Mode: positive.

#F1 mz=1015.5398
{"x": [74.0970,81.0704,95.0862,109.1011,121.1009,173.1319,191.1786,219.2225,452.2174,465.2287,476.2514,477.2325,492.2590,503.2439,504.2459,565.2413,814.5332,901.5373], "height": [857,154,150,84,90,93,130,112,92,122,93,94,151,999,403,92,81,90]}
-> Small ions: 109.1011 C8H13+, 95.0862 C7H11+, 81.0704 C6H9+, 74.0970 C4H12N+. Retention 724 s.

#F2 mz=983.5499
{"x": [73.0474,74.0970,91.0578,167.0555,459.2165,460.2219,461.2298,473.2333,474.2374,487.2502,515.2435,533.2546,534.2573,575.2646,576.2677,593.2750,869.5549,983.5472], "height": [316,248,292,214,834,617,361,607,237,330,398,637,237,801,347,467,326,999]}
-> Small ions: 74.0970 C4H12N+. Retention 708 s.

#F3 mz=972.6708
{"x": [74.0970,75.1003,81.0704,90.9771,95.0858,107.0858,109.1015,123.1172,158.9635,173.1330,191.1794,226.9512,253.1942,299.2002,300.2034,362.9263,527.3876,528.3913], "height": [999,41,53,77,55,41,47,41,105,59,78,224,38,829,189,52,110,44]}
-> Small ions: 173.1330 C13H17+, 95.0858 C7H11+, 81.0704 C6H9+, 74.0970 C4H12N+. Retention 715 s.

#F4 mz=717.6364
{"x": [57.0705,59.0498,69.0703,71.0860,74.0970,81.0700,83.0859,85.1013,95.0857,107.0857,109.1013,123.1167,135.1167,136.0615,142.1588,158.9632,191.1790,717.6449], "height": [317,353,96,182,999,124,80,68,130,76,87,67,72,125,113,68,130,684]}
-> Small ions: 135.1167 C10H15+, 123.1167 C9H15+, 109.1013 C8H13+, 107.0857 C8H11+, 95.0857 C7H11+, 85.1013 C6H13+, 83.0859 C6H11+, 81.0700 C6H9+, 74.0970 C4H12N+, 71.0860 C5H11+, 69.0703 C5H9+, 59.0498 C3H7O+, 57.0705 C4H9+. Retention 713 s.

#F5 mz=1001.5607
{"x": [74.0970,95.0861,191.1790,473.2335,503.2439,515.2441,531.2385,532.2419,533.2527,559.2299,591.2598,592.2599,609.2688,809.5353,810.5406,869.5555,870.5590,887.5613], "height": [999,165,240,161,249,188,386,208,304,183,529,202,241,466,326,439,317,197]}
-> Small ions: 95.0861 C7H11+, 74.0970 C4H12N+. Retention 713 s.

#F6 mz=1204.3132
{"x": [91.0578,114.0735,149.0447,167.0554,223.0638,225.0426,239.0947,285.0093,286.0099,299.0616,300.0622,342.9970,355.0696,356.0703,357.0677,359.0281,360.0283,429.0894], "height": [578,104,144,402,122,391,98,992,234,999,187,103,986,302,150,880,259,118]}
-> Likely siloxane background ion. Retention 715 s.

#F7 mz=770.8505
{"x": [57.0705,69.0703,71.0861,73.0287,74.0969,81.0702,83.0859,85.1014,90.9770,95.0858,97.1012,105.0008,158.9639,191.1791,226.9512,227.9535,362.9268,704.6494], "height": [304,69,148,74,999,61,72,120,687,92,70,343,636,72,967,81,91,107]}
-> Small ions: 97.1012 C7H13+, 95.0858 C7H11+, 85.1014 C6H13+, 83.0859 C6H11+, 81.0702 C6H9+, 74.0969 C4H12N+, 73.0287 C3H5O2+, 71.0861 C5H11+, 69.0703 C5H9+, 57.0705 C4H9+. Retention 722 s.

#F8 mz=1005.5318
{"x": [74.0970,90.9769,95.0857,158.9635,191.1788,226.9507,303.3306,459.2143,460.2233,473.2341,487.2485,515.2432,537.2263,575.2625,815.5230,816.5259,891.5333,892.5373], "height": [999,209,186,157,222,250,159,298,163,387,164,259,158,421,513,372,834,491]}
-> Small ions: 95.0857 C7H11+, 74.0970 C4H12N+. Retention 724 s.

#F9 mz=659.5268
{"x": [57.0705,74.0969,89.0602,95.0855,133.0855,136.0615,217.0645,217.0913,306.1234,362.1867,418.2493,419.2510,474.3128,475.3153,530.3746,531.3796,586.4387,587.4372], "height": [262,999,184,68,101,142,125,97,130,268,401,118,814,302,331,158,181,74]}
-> Small ions: 95.0855 C7H11+, 89.0602 C4H9O2+, 74.0969 C4H12N+, 57.0705 C4H9+. Commonly read as 89.0602 (polyethylene glycol unit), though other structures fit. Retention 726 s.

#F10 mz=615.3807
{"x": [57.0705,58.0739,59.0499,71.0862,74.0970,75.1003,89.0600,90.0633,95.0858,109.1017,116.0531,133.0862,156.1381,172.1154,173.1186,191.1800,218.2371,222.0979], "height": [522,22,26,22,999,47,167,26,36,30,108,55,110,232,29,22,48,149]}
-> Small ions: 156.1381 C9H18NO+, 89.0600 C4H9O2+, 74.0970 C4H12N+, 57.0705 C4H9+. Commonly read as 89.0600 (polyethylene glycol unit), though other structures fit. Retention 710 s.

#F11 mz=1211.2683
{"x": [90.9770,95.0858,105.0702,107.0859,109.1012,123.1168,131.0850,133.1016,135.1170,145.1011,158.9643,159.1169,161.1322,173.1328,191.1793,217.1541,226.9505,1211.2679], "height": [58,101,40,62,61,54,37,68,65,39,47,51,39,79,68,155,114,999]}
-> Small ions: 173.1328 C13H17+, 135.1170 C10H15+, 123.1168 C9H15+, 109.1012 C8H13+, 107.0859 C8H11+, 105.0702 C8H9+, 95.0858 C7H11+. Retention 718 s.

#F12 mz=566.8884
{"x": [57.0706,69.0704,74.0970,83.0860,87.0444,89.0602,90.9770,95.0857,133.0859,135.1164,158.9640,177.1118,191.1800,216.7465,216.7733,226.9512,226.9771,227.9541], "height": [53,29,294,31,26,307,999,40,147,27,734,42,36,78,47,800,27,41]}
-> Likely inorganic or metal-containing ion. Retention 714 s.

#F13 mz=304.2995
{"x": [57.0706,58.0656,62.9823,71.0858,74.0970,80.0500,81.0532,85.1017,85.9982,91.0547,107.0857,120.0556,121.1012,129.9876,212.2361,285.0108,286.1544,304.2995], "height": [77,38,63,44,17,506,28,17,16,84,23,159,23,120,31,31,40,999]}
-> [M]+ of C21H38N; a weak lead is Cetylpyridinium, CCCCCCCCCCCCCCCC[n+]1ccccc1 or something close to it. Likely class: Pyridines and derivatives. Retention 725 s.
Assigned peaks: m/z 57.0706 C4H9+; m/z 58.0656 C3H8N+; m/z 71.0858 C5H11+; m/z 80.0500 C5H6N+; m/z 91.0547 C7H7+; m/z 107.0857 C8H11+; m/z 304.2995 precursor
Ranked candidates for C21H38N [M]+: 63% Cetylpyridinium, CCCCCCCCCCCCCCCC[n+]1ccccc1; 37% none of these

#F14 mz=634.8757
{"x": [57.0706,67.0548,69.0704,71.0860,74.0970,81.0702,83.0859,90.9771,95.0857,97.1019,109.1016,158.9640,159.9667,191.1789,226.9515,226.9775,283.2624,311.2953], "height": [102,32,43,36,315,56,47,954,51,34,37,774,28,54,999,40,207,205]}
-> Likely inorganic or metal-containing ion. A better scan would help confirm this. Retention 714 s.

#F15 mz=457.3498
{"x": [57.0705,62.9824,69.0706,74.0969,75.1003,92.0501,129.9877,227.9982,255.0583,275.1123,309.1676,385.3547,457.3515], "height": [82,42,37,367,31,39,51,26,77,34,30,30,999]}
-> Ion formula probably C24H50NaO6+. This ion alone may not settle the call. Retention 705 s.

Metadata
Source given for the study: environmental samples
MS platform: Q Exactive HF
Preparation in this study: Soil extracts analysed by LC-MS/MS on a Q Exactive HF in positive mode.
Sample metadata: setting: forest; method: positive mode LC-MS/MS, Q Exactive HF; material: forest soil
Project: Tuebingen Forest Soil Meta-Metabolome
Tags: Soil, Meta-Metabolome
MassIVE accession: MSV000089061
